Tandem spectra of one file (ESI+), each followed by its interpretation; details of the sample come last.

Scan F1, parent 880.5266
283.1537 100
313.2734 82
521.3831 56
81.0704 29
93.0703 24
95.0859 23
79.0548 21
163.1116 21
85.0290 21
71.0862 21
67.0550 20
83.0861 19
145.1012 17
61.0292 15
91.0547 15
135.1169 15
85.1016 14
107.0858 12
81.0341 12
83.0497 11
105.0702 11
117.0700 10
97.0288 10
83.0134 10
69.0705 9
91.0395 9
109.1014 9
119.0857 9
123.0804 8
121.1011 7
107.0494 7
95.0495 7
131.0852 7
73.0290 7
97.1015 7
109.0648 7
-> Likely formula C43H74O17 ([M+NH4]+, ion C43H78NO17+). Collision energy 27.5.
Annotated peaks: m/z 521.3831 C31H53O6+; m/z 313.2734 C19H37O3+; m/z 283.1537 C15H23O5+; m/z 163.1116 C11H15O+; m/z 145.1012 C11H13+; m/z 135.1169 C10H15+; m/z 131.0852 C10H11+; m/z 123.0804 C8H11O+; m/z 121.1011 C9H13+; m/z 119.0857 C9H11+; m/z 117.0700 C9H9+; m/z 109.1014 C8H13+; m/z 109.0648 C7H9O+; m/z 107.0858 C8H11+; m/z 107.0494 C7H7O+; m/z 105.0702 C8H9+; m/z 97.1015 C7H13+; m/z 97.0288 C5H5O2+; m/z 95.0859 C7H11+; m/z 95.0495 C6H7O+; m/z 93.0703 C7H9+; m/z 91.0547 C7H7+; m/z 91.0395 C3H7O3+; m/z 85.1016 C6H13+; m/z 85.0290 C4H5O2+; m/z 83.0861 C6H11+; m/z 83.0497 C5H7O+; m/z 83.0134 C4H3O2+; m/z 81.0704 C6H9+; m/z 81.0341 C5H5O+; m/z 79.0548 C6H7+; m/z 73.0290 C3H5O2+; m/z 71.0862 C5H11+; m/z 69.0705 C5H9+; m/z 67.0550 C5H7+; m/z 61.0292 C2H5O2+

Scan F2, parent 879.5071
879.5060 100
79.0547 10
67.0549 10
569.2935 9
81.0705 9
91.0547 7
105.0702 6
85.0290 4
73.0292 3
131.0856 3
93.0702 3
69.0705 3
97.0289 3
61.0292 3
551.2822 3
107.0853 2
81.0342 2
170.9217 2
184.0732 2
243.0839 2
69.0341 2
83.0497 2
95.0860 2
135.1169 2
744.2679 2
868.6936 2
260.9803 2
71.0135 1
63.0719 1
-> Best ion formula, uncertain: C45H76NaO15+. Collision energy 27.5.
Annotated peaks: m/z 879.5060 C45H76NaO15+ (precursor); m/z 569.2935 C27H46NaO11+; m/z 551.2822 C27H44NaO10+; m/z 243.0839 C9H16NaO6+; m/z 184.0732 C9H12O4+•; m/z 135.1169 C10H15+; m/z 131.0856 C10H11+; m/z 107.0853 C8H11+; m/z 105.0702 C8H9+; m/z 97.0289 C5H5O2+; m/z 95.0860 C7H11+; m/z 93.0702 C7H9+; m/z 91.0547 C7H7+; m/z 85.0290 C4H5O2+; m/z 83.0497 C5H7O+; m/z 81.0705 C6H9+; m/z 81.0342 C5H5O+; m/z 79.0547 C6H7+; m/z 73.0292 C3H5O2+; m/z 71.0135 C3H3O2+; m/z 69.0705 C5H9+; m/z 69.0341 C4H5O+; m/z 67.0549 C5H7+; m/z 61.0292 C2H5O2+

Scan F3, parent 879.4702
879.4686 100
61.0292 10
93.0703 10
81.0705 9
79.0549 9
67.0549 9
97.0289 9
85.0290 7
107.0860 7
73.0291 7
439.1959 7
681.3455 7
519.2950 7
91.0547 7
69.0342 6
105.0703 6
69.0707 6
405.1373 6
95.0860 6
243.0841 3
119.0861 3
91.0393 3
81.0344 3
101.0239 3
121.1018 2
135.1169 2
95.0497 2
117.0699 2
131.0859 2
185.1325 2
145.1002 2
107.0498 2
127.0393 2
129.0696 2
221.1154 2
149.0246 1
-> Small ions: 135.1169 C10H15+, 131.0859 C10H11+, 129.0696 C10H9+, 127.0393 C6H7O3+, 121.1018 C9H13+, 119.0861 C9H11+, 117.0699 C9H9+, 107.0860 C8H11+, 105.0703 C8H9+, 101.0239 C4H5O3+, 97.0289 C5H5O2+, 95.0860 C7H11+, 95.0497 C6H7O+, 93.0703 C7H9+, 91.0547 C7H7+, 91.0393 C3H7O3+, 85.0290 C4H5O2+, 81.0705 C6H9+. Commonly read as 91.0547 (benzyl or tropylium), though other structures fit. Collision energy 27.5.

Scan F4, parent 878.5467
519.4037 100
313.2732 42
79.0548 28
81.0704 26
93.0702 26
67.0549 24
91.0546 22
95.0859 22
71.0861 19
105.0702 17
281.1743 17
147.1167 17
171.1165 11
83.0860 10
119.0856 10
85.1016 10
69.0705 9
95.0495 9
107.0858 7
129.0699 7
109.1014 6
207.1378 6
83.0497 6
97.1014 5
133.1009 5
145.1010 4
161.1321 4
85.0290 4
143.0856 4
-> Likely formula C44H76O16 ([M+NH4]+, ion C44H80NO16+). Collision energy 27.5.
Annotated peaks: m/z 519.4037 C32H55O5+; m/z 313.2732 C19H37O3+; m/z 281.1743 C16H25O4+; m/z 207.1378 C13H19O2+; m/z 171.1165 C13H15+; m/z 161.1321 C12H17+; m/z 147.1167 C11H15+; m/z 145.1010 C11H13+; m/z 143.0856 C11H11+; m/z 133.1009 C10H13+; m/z 129.0699 C10H9+; m/z 119.0856 C9H11+; m/z 109.1014 C8H13+; m/z 107.0858 C8H11+; m/z 105.0702 C8H9+; m/z 97.1014 C7H13+; m/z 95.0859 C7H11+; m/z 95.0495 C6H7O+; m/z 93.0702 C7H9+; m/z 91.0546 C7H7+; m/z 85.1016 C6H13+; m/z 85.0290 C4H5O2+; m/z 83.0860 C6H11+; m/z 83.0497 C5H7O+; m/z 81.0704 C6H9+; m/z 79.0548 C6H7+; m/z 71.0861 C5H11+; m/z 69.0705 C5H9+; m/z 67.0549 C5H7+

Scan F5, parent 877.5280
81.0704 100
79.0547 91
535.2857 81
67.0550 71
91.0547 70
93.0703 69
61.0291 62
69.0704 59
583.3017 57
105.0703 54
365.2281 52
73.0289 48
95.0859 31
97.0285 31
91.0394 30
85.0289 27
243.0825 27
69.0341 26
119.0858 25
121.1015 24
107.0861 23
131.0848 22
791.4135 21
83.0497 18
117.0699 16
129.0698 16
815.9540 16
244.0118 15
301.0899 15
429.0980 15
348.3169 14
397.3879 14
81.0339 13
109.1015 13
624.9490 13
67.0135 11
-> Small ions: 129.0698 C10H9+, 121.1015 C9H13+, 119.0858 C9H11+, 117.0699 C9H9+, 109.1015 C8H13+, 107.0861 C8H11+, 105.0703 C8H9+, 97.0285 C5H5O2+, 95.0859 C7H11+, 93.0703 C7H9+, 91.0547 C7H7+, 91.0394 C3H7O3+, 85.0289 C4H5O2+, 83.0497 C5H7O+, 81.0704 C6H9+, 81.0339 C5H5O+, 79.0547 C6H7+, 73.0289 C3H5O2+, 69.0704 C5H9+, 69.0341 C4H5O+. Commonly read as 91.0547 (benzyl or tropylium), though other structures fit. Collision energy 27.5.

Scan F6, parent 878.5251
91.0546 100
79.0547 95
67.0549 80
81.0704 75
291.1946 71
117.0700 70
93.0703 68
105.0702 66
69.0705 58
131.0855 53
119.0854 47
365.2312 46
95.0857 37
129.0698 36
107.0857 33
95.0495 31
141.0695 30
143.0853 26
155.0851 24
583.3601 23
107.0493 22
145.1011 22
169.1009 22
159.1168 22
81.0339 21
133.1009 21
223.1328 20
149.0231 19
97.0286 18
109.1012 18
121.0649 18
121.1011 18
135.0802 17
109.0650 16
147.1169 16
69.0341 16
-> Best ion formula, uncertain: C47H76NO14+. Collision energy 27.5.
Annotated peaks: m/z 223.1328 C13H19O3+; m/z 169.1009 C13H13+; m/z 159.1168 C12H15+; m/z 155.0851 C12H11+; m/z 149.0231 C8H5O3+; m/z 147.1169 C11H15+; m/z 145.1011 C11H13+; m/z 143.0853 C11H11+; m/z 141.0695 C11H9+; m/z 135.0802 C9H11O+; m/z 133.1009 C10H13+; m/z 131.0855 C10H11+; m/z 129.0698 C10H9+; m/z 121.1011 C9H13+; m/z 121.0649 C8H9O+; m/z 119.0854 C9H11+; m/z 117.0700 C9H9+; m/z 109.1012 C8H13+; m/z 109.0650 C7H9O+; m/z 107.0857 C8H11+; m/z 107.0493 C7H7O+; m/z 105.0702 C8H9+; m/z 97.0286 C5H5O2+; m/z 95.0857 C7H11+; m/z 95.0495 C6H7O+; m/z 93.0703 C7H9+; m/z 91.0546 C7H7+; m/z 81.0704 C6H9+; m/z 81.0339 C5H5O+; m/z 79.0547 C6H7+; m/z 69.0705 C5H9+; m/z 69.0341 C4H5O+; m/z 67.0549 C5H7+

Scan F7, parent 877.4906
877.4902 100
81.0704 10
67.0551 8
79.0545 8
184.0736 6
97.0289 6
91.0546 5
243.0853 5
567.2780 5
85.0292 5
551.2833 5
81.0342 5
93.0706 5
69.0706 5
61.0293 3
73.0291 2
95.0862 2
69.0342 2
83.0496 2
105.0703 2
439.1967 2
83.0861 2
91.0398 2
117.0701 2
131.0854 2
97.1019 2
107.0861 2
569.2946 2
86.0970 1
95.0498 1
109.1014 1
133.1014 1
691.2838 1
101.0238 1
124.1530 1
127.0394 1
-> Small ions: 133.1014 C10H13+, 131.0854 C10H11+, 127.0394 C6H7O3+, 117.0701 C9H9+, 109.1014 C8H13+, 107.0861 C8H11+, 105.0703 C8H9+, 101.0238 C4H5O3+, 97.0289 C5H5O2+, 91.0546 C7H7+, 86.0970 C5H12N+, 83.0861 C6H11+, 83.0496 C5H7O+, 81.0704 C6H9+, 79.0545 C6H7+. Commonly read as 91.0546 (benzyl or tropylium), though other structures fit. Collision energy 27.5.

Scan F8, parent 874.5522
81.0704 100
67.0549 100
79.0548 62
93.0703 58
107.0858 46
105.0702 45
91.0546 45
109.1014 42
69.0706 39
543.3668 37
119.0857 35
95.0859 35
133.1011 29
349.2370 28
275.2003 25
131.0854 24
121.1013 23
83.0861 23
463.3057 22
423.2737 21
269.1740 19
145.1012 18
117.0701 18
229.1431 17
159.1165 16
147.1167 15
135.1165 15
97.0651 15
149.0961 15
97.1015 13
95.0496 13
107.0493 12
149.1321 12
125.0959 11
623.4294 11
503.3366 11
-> Small ions: 159.1165 C12H15+, 149.1321 C11H17+, 149.0961 C10H13O+, 147.1167 C11H15+, 145.1012 C11H13+, 135.1165 C10H15+, 133.1011 C10H13+, 131.0854 C10H11+, 125.0959 C8H13O+, 121.1013 C9H13+, 119.0857 C9H11+, 117.0701 C9H9+, 109.1014 C8H13+, 107.0858 C8H11+, 107.0493 C7H7O+, 105.0702 C8H9+, 97.1015 C7H13+, 97.0651 C6H9O+, 95.0859 C7H11+, 95.0496 C6H7O+, 93.0703 C7H9+, 91.0546 C7H7+, 83.0861 C6H11+, 81.0704 C6H9+, 79.0548 C6H7+. Commonly read as 91.0546 (benzyl or tropylium), though other structures fit. Collision energy 27.5.

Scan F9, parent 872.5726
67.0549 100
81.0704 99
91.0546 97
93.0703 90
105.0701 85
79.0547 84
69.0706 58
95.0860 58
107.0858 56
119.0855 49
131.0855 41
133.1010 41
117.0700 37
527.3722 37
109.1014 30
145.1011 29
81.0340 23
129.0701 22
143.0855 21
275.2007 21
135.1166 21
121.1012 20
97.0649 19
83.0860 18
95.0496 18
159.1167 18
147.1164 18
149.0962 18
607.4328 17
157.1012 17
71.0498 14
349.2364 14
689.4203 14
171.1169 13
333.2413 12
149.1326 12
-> Small ions: 171.1169 C13H15+, 159.1167 C12H15+, 157.1012 C12H13+, 149.1326 C11H17+, 149.0962 C10H13O+, 147.1164 C11H15+, 145.1011 C11H13+, 143.0855 C11H11+, 135.1166 C10H15+, 133.1010 C10H13+, 131.0855 C10H11+, 129.0701 C10H9+, 121.1012 C9H13+, 119.0855 C9H11+, 117.0700 C9H9+, 109.1014 C8H13+, 107.0858 C8H11+, 105.0701 C8H9+, 97.0649 C6H9O+, 95.0860 C7H11+, 95.0496 C6H7O+, 93.0703 C7H9+, 91.0546 C7H7+, 83.0860 C6H11+, 81.0704 C6H9+, 81.0340 C5H5O+, 79.0547 C6H7+, 71.0498 C4H7O+. Commonly read as 91.0546 (benzyl or tropylium), though other structures fit. Collision energy 27.5.

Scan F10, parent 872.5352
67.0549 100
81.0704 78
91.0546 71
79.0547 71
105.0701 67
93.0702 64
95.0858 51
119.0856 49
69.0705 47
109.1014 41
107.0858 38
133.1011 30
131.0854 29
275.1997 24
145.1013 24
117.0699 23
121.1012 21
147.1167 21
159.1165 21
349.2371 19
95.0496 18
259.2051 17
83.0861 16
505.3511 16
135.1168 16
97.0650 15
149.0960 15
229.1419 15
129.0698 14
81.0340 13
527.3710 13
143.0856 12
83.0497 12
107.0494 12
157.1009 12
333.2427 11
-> Small ions: 159.1165 C12H15+, 157.1009 C12H13+, 149.0960 C10H13O+, 147.1167 C11H15+, 145.1013 C11H13+, 143.0856 C11H11+, 135.1168 C10H15+, 133.1011 C10H13+, 131.0854 C10H11+, 129.0698 C10H9+, 121.1012 C9H13+, 119.0856 C9H11+, 117.0699 C9H9+, 109.1014 C8H13+, 107.0858 C8H11+, 107.0494 C7H7O+, 105.0701 C8H9+, 97.0650 C6H9O+, 95.0858 C7H11+, 95.0496 C6H7O+, 93.0702 C7H9+, 91.0546 C7H7+, 83.0861 C6H11+, 83.0497 C5H7O+, 81.0704 C6H9+, 81.0340 C5H5O+, 79.0547 C6H7+. Commonly read as 91.0546 (benzyl or tropylium), though other structures fit. Collision energy 27.5.

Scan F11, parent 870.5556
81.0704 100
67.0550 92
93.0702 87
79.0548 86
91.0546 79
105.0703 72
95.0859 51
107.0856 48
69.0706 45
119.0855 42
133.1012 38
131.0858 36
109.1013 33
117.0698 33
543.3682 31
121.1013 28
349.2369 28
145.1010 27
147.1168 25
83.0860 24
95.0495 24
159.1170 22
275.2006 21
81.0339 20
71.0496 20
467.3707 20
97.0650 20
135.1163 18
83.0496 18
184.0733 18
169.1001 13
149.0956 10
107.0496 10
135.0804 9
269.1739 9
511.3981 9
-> Small ions: 159.1170 C12H15+, 147.1168 C11H15+, 145.1010 C11H13+, 135.0804 C9H11O+, 133.1012 C10H13+, 131.0858 C10H11+, 121.1013 C9H13+, 119.0855 C9H11+, 117.0698 C9H9+, 109.1013 C8H13+, 107.0856 C8H11+, 107.0496 C7H7O+, 105.0703 C8H9+, 97.0650 C6H9O+, 95.0859 C7H11+, 95.0495 C6H7O+, 93.0702 C7H9+, 91.0546 C7H7+, 83.0860 C6H11+, 83.0496 C5H7O+, 81.0704 C6H9+, 81.0339 C5H5O+, 79.0548 C6H7+, 71.0496 C4H7O+. Commonly read as 91.0546 (benzyl or tropylium), though other structures fit. Collision energy 27.5.

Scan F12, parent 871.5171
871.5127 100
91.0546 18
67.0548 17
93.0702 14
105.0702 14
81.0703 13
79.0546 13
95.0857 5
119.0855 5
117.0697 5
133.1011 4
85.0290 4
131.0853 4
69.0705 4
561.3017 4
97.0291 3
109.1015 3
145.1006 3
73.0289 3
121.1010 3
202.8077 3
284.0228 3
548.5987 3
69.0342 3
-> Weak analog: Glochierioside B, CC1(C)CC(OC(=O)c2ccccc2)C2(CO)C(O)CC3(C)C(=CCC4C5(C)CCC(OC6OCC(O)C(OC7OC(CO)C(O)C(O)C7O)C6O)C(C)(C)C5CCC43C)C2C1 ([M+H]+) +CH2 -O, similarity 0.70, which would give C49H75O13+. Small ions: 133.1011 C10H13+, 131.0853 C10H11+, 121.1010 C9H13+, 119.0855 C9H11+, 117.0697 C9H9+, 109.1015 C8H13+, 105.0702 C8H9+, 95.0857 C7H11+, 93.0702 C7H9+, 91.0546 C7H7+, 85.0290 C4H5O2+, 81.0703 C6H9+, 79.0546 C6H7+, 73.0289 C3H5O2+, 67.0548 C5H7+. Commonly read as 91.0546 (benzyl or tropylium), though other structures fit. Collision energy 27.5.

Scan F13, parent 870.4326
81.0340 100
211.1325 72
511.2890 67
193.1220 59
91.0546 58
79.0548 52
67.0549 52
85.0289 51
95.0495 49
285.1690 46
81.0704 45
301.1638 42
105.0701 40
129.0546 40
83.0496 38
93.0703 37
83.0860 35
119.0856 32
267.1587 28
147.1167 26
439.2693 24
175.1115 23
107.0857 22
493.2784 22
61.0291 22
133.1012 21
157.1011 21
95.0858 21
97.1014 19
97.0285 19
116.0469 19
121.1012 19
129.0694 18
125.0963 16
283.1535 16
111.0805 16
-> Best ion formula, uncertain: C39H68NO20+. Collision energy 27.5.
Annotated peaks: m/z 511.2890 C27H43O9+; m/z 493.2784 C27H41O8+; m/z 439.2693 C24H39O7+; m/z 301.1638 C15H25O6+; m/z 285.1690 C15H25O5+; m/z 283.1535 C15H23O5+; m/z 267.1587 C15H23O4+; m/z 211.1325 C12H19O3+; m/z 193.1220 C12H17O2+; m/z 175.1115 C12H15O+; m/z 157.1011 C12H13+; m/z 147.1167 C11H15+; m/z 133.1012 C10H13+; m/z 129.0694 C10H9+; m/z 129.0546 C6H9O3+; m/z 125.0963 C8H13O+; m/z 121.1012 C9H13+; m/z 119.0856 C9H11+; m/z 111.0805 C7H11O+; m/z 107.0857 C8H11+; m/z 105.0701 C8H9+; m/z 97.1014 C7H13+; m/z 97.0285 C5H5O2+; m/z 95.0858 C7H11+; m/z 95.0495 C6H7O+; m/z 93.0703 C7H9+; m/z 91.0546 C7H7+; m/z 85.0289 C4H5O2+; m/z 83.0860 C6H11+; m/z 83.0496 C5H7O+; m/z 81.0704 C6H9+; m/z 81.0340 C5H5O+; m/z 79.0548 C6H7+; m/z 67.0549 C5H7+; m/z 61.0291 C2H5O2+

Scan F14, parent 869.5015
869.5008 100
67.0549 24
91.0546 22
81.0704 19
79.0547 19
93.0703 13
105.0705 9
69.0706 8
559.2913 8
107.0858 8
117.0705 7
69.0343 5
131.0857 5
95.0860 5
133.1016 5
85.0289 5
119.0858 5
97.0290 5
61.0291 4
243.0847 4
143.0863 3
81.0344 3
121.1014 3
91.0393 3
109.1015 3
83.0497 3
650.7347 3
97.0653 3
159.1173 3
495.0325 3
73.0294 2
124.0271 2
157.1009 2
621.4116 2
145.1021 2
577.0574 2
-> Small ions: 159.1173 C12H15+, 157.1009 C12H13+, 133.1016 C10H13+, 131.0857 C10H11+, 121.1014 C9H13+, 119.0858 C9H11+, 117.0705 C9H9+, 109.1015 C8H13+, 107.0858 C8H11+, 105.0705 C8H9+, 97.0653 C6H9O+, 97.0290 C5H5O2+, 95.0860 C7H11+, 93.0703 C7H9+, 91.0546 C7H7+, 91.0393 C3H7O3+, 85.0289 C4H5O2+, 83.0497 C5H7O+, 81.0704 C6H9+, 79.0547 C6H7+. Commonly read as 91.0546 (benzyl or tropylium), though other structures fit. Collision energy 27.5.

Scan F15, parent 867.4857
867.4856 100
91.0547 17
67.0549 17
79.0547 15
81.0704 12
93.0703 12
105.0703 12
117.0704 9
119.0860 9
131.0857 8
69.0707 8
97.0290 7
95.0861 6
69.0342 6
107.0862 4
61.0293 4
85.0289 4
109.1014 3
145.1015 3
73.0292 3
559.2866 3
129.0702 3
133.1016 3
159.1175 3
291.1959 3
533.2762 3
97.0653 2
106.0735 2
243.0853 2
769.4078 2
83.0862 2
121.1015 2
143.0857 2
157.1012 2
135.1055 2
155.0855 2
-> Small ions: 159.1175 C12H15+, 157.1012 C12H13+, 155.0855 C12H11+, 145.1015 C11H13+, 143.0857 C11H11+, 133.1016 C10H13+, 131.0857 C10H11+, 129.0702 C10H9+, 121.1015 C9H13+, 119.0860 C9H11+, 117.0704 C9H9+, 109.1014 C8H13+, 105.0703 C8H9+, 97.0653 C6H9O+, 97.0290 C5H5O2+, 95.0861 C7H11+, 93.0703 C7H9+, 91.0547 C7H7+, 85.0289 C4H5O2+, 81.0704 C6H9+, 79.0547 C6H7+. Commonly read as 91.0547 (benzyl or tropylium), though other structures fit. Collision energy 27.5.

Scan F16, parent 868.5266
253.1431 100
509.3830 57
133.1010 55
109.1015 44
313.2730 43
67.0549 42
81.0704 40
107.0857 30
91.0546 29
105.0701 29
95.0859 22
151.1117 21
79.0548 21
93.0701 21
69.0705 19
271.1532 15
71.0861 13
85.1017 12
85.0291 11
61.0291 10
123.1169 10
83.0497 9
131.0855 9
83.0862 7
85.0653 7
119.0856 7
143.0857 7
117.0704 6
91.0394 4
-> Small ions: 151.1117 C10H15O+, 143.0857 C11H11+, 133.1010 C10H13+, 131.0855 C10H11+, 123.1169 C9H15+, 119.0856 C9H11+, 117.0704 C9H9+, 109.1015 C8H13+, 107.0857 C8H11+, 105.0701 C8H9+, 95.0859 C7H11+, 93.0701 C7H9+, 91.0546 C7H7+, 85.1017 C6H13+, 85.0653 C5H9O+, 83.0497 C5H7O+, 81.0704 C6H9+, 79.0548 C6H7+, 71.0861 C5H11+. Commonly read as 91.0546 (benzyl or tropylium), though other structures fit. Collision energy 27.5.

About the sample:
Organism listed for the study: Alsophila spinulosa
Acquired on: Q Exactive
Study: Reference metabolome of Alsophila spinulosa, several tissues, redundant spectra removed
